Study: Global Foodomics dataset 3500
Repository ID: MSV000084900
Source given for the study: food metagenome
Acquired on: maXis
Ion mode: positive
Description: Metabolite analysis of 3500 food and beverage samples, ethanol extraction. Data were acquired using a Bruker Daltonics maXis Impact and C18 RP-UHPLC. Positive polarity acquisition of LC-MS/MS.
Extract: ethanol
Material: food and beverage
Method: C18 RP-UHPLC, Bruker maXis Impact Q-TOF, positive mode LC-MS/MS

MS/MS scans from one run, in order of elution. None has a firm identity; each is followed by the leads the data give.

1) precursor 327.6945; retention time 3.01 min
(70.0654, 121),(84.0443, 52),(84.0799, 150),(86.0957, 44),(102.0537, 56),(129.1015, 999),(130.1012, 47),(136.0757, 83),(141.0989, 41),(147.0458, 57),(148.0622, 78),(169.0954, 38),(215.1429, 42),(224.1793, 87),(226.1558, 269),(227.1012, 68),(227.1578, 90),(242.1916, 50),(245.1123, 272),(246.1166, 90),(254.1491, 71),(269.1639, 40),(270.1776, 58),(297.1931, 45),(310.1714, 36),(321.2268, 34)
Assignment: Small ions: 84.0799 C5H10N+, 84.0443 C4H6NO+, 70.0654 C4H8N+. Often a marker: 84.0799 (lysine or pipecolate immonium); isomers are possible. No formula scored well. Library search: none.

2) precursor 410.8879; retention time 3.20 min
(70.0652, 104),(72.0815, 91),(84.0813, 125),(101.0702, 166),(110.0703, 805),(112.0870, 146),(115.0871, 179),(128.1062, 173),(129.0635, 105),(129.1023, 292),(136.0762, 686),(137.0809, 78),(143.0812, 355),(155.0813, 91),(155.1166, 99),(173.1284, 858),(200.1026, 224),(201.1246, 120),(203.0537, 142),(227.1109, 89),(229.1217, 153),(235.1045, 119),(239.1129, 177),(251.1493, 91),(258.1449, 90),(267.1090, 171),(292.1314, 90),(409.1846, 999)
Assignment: Small ions: 155.0813 C7H11N2O2+, 143.0812 C6H11N2O2+, 129.1023 C6H13N2O+, 110.0703 C5H8N3+, 101.0702 C4H9N2O+, 70.0652 C4H8N+. Often a marker: 110.0703 (histidine immonium); isomers are possible. No formula scored well. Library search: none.

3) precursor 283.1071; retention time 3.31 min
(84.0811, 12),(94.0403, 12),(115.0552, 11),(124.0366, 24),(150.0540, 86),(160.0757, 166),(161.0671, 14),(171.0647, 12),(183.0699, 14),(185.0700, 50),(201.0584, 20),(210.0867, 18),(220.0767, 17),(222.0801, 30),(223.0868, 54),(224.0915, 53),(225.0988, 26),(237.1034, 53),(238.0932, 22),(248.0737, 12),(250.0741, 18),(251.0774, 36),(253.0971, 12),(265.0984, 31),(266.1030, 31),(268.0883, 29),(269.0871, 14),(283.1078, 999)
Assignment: Tentative formulas, best first: C16H15N2O3+ (score 0.83, explains 36%). Top candidate: [M+H]+ of C16H14N2O3. Assuming C16H15N2O3+: fragment formulas: 253.0971 C15H13N2O2+, 223.0868 C14H11N2O+, 185.0700 C11H9N2O+, 160.0757 C10H10NO+, 150.0540 C8H8NO2+. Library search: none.

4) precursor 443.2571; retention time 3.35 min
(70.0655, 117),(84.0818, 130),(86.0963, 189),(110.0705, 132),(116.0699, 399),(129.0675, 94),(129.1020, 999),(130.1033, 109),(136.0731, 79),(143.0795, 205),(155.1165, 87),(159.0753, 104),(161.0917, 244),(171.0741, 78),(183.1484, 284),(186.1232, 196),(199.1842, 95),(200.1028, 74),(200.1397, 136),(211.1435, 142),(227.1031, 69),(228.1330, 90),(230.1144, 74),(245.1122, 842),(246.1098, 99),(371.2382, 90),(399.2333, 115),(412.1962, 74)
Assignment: Small ions: 161.0917 C6H13N2O3+, 159.0753 C6H11N2O3+, 129.1020 C6H13N2O+, 116.0699 C5H10NO2+, 110.0705 C5H8N3+, 86.0963 C5H12N+, 70.0655 C4H8N+. Often a marker: 86.0963 (leucine or isoleucine immonium); isomers are possible. No formula scored well. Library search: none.

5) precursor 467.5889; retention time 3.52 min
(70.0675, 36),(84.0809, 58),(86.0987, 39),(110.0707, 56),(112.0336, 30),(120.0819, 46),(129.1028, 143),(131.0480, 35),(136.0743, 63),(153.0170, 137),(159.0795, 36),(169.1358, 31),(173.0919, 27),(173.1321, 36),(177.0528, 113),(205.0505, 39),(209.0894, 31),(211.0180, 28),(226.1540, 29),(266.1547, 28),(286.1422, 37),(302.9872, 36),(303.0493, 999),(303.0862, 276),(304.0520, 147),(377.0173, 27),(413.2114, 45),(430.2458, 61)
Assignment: Small ions: 110.0707 C5H8N3+, 84.0809 C5H10N+. No formula scored well. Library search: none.

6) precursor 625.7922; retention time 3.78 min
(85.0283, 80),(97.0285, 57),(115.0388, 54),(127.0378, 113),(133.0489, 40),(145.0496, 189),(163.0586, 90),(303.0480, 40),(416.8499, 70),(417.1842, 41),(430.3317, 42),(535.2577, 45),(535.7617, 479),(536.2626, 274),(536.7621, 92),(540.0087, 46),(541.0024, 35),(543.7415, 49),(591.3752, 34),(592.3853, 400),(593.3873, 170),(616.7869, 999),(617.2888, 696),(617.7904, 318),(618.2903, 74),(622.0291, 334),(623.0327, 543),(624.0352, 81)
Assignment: Small ions: 115.0388 C5H7O3+, 97.0285 C5H5O2+, 85.0283 C4H5O2+. No formula scored well. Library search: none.

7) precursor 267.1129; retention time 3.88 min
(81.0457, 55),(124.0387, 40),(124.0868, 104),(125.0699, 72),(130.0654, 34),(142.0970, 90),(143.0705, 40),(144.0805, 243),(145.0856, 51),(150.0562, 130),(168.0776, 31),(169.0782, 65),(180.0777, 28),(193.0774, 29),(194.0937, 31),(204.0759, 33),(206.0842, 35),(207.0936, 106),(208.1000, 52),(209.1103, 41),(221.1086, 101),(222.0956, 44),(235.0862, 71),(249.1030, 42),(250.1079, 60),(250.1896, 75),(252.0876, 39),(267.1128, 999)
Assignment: Best ion formula, uncertain: C16H15N2O2+. This ion alone may not settle the call.

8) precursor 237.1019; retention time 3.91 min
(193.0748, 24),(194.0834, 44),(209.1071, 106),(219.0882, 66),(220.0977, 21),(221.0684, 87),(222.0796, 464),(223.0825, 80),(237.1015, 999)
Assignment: Best ion formula, uncertain: C15H13N2O+. The call may need more than this one scan.

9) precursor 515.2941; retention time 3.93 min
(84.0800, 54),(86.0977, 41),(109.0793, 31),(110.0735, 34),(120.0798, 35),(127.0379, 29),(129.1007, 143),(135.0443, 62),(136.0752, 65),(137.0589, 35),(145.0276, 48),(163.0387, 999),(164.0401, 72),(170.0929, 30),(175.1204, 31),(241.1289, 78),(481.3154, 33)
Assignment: Small ions: 136.0752 C8H10NO+, 84.0800 C5H10N+. No formula scored well. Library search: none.

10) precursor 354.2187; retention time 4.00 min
(85.0260, 26),(105.0322, 393),(106.0376, 33),(129.1030, 30),(134.0598, 55) C8H8NO+,(162.0905, 999) C10H12NO+,(163.0938, 107),(176.1074, 109),(317.0620, 34),(354.2157, 157) C21H28N3O2+ precursor
Assignment: Likely N-[4-(3-benzamidopropylamino)butyl]benzamide, O=C(NCCCCNCCCNC(=O)c1ccccc1)c1ccccc1 (C21H27N3O2, [M+H]+). Class: Benzene and substituted derivatives.
Ranked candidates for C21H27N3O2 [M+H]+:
N-[4-(3-benzamidopropylamino)butyl]benzamide, O=C(NCCCCNCCCNC(=O)c1ccccc1)c1ccccc1: 0.72
something else: 0.28

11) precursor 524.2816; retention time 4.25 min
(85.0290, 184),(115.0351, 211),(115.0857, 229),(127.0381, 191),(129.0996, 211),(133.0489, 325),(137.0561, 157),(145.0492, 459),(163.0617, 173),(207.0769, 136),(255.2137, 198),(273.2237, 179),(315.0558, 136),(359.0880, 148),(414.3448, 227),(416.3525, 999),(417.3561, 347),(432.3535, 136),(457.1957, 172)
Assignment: Small ions: 145.0492 C6H9O4+, 115.0857 C5H11N2O+. No formula scored well. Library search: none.

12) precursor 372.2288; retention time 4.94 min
(112.1107, 13) C7H14N+,(114.0665, 47) C4H8N3O+,(123.0803, 9) C8H11O+,(137.0593, 165) C8H9O2+,(138.0642, 26),(145.0636, 12) C10H9O+,(164.0823, 19) C10H12O2+•,(176.0809, 26) C9H10N3O+,(177.1380, 12) C11H17N2+,(204.1043, 13),(206.1654, 36) C14H22O+•,(208.1806, 26) C12H22N3+,(220.1754, 13),(234.1561, 18),(236.1758, 78),(237.1785, 18),(248.1741, 54) C14H22N3O+,(258.1223, 25) C14H16N3O2+,(286.1159, 42),(287.1233, 19),(300.1357, 24),(301.1403, 10),(314.1534, 9),(344.2329, 30) C20H30N3O2+ (loss of CO),(345.2434, 12),(357.2055, 143),(358.2044, 30),(372.2283, 999) C21H30N3O3+ precursor
Assignment: Best ion formula, uncertain: C21H30N3O3+.

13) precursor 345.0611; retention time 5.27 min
(207.0293, 85),(231.0303, 73),(242.0260, 56),(269.0078, 74),(271.0236, 50),(274.0459, 52),(285.0047, 54),(285.0398, 407),(286.0452, 102),(287.0166, 73),(299.0337, 85),(301.0359, 49),(302.0379, 60),(312.0268, 97),(313.0333, 785) C16H9O7+ (loss of CH4O),(314.0385, 241),(315.0144, 515),(316.0174, 113),(329.0263, 77),(330.0362, 999) C16H10O8+•,(331.0402, 226),(332.0376, 54),(345.0599, 792) C17H13O8+ precursor
Assignment: Ion C17H13O8+, likely [M+H]+ of C17H12O8; structure open. Class: Flavonoids. This scan alone may not settle the call.

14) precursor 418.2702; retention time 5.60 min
(86.0726, 33),(114.0654, 999) C4H8N3O+,(115.0674, 52),(137.0580, 346) C6H7N3O+•,(416.3565, 44),(418.2709, 186) C23H36N3O4+ precursor
Assignment: Best ion formula, uncertain: C23H36N3O4+. This ion alone may not settle the call.

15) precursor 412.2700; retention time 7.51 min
(81.0696, 20),(137.0548, 22),(146.0696, 30),(151.0749, 999) C9H11O2+,(152.0777, 135),(165.0935, 27),(177.0905, 606) C11H13O2+,(178.0923, 48),(191.1066, 220) C12H15O2+,(192.1174, 27),(205.1215, 34),(275.2003, 132) C18H27O2+,(276.2036, 27)
Assignment: Likely CCCCCC(CC(CCc1ccc(OC)c(OC)c1)OC(C)=O)OC(C)=O or a close isomer (C22H34O6, [M+NH4]+). Class: Fatty Acyls.
Ranked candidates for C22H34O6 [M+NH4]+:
CCCCCC(CC(CCc1ccc(OC)c(OC)c1)OC(C)=O)OC(C)=O: 0.76
something else: 0.24
